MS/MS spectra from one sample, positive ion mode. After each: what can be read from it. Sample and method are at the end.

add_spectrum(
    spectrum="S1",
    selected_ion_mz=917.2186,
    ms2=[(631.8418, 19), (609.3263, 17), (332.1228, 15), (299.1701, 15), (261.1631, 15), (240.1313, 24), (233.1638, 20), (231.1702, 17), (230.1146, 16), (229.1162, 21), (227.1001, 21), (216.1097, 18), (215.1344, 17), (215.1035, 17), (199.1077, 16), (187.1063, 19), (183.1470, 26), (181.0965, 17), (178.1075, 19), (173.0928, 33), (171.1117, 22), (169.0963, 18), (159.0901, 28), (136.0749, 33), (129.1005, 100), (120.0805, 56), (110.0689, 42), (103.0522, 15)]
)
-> Low-mass fragments fit 120.0805 C8H10N+. Often a marker: 120.0805 (phenylalanine immonium); isomers are possible. Formula: undetermined. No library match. Elutes at 1.6 min.

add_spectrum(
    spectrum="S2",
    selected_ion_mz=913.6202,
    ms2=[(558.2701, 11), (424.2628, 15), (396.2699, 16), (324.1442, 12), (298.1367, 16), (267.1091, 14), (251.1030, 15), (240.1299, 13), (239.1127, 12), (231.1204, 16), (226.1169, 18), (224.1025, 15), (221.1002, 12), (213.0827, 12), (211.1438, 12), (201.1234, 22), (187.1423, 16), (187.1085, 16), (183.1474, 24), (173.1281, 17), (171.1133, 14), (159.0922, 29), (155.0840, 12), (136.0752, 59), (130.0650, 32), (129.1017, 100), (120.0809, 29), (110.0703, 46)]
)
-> Low-mass fragments fit 130.0650 C9H8N+, 120.0809 C8H10N+. Often a marker: 130.0650 (indole methylene), 120.0809 (phenylalanine immonium); isomers are possible. Formula: undetermined. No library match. Elutes at 1.7 min.

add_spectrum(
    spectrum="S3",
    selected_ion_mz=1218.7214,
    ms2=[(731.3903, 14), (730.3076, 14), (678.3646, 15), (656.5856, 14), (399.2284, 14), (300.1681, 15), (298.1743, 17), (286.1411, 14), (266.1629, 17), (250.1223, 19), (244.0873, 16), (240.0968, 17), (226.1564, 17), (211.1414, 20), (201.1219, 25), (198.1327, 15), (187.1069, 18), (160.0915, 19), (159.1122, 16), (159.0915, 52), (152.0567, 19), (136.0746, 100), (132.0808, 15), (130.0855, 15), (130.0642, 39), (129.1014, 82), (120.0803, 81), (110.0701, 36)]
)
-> Low-mass fragments fit 132.0808 C9H10N+, 120.0803 C8H10N+. Often a marker: 120.0803 (phenylalanine immonium); isomers are possible. Formula: undetermined. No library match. Elutes at 1.7 min.

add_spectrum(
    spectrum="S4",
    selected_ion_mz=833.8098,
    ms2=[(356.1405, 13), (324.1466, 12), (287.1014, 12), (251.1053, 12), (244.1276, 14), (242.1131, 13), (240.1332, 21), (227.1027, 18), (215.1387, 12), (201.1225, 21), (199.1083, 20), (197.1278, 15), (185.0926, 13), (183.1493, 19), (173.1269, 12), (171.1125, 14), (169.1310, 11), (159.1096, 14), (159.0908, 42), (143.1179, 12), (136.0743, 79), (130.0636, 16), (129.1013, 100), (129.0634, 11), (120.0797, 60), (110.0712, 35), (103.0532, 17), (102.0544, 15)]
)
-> Low-mass fragments fit 102.0544 C4H8NO2+. Formula: undetermined. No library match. Elutes at 1.7 min.

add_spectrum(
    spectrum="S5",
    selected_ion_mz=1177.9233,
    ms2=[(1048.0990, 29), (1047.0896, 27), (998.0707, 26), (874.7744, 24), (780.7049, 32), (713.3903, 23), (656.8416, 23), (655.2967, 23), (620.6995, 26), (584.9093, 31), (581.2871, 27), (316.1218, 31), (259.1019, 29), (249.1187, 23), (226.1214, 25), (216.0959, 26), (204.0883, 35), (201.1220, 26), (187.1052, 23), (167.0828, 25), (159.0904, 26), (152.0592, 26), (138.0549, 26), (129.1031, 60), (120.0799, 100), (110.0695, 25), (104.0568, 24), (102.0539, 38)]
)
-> Low-mass fragments fit 129.1031 C6H13N2O+, 102.0539 C4H8NO2+. Formula: undetermined. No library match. Elutes at 1.7 min.

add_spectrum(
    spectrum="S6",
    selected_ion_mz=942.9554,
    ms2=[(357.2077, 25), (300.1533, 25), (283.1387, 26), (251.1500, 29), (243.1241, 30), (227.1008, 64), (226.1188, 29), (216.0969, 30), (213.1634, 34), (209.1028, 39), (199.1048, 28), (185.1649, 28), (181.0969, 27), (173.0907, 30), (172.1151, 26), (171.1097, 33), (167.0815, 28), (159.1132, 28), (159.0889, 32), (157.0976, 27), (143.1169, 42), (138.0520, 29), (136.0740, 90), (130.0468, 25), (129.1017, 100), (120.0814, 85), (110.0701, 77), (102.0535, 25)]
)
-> Low-mass fragments fit 120.0814 C8H10N+, 102.0535 C4H8NO2+. Often a marker: 120.0814 (phenylalanine immonium); isomers are possible. Formula: undetermined. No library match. Elutes at 1.7 min.

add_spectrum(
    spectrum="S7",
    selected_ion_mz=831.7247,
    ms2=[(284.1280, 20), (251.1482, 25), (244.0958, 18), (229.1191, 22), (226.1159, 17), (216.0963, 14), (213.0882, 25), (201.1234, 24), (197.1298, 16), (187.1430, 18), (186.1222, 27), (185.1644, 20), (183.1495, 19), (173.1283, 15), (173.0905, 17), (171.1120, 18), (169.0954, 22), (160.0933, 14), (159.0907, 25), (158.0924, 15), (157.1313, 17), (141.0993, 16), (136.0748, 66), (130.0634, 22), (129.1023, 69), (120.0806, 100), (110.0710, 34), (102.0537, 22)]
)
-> Low-mass fragments fit 120.0806 C8H10N+, 102.0537 C4H8NO2+. Often a marker: 120.0806 (phenylalanine immonium); isomers are possible. Formula: undetermined. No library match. Elutes at 1.7 min.

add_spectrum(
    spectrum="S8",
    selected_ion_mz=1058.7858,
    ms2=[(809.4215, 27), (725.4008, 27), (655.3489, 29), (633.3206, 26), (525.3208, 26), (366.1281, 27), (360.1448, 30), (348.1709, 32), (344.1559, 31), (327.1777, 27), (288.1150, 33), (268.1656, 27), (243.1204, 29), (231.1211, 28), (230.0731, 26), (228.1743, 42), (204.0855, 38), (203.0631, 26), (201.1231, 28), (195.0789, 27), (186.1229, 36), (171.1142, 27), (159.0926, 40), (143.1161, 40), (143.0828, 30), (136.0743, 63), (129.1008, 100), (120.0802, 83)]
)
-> Low-mass fragments fit 120.0802 C8H10N+. Often a marker: 120.0802 (phenylalanine immonium); isomers are possible. Formula: undetermined. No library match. Elutes at 1.8 min.

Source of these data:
Acquired on: maXis
Study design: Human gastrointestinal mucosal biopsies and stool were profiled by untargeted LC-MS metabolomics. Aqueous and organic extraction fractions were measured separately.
Method: aqueous extract, maXis
Run type: blank
Data set: Human dataset
Tags: Human, Gastrointestinal tract
Accession: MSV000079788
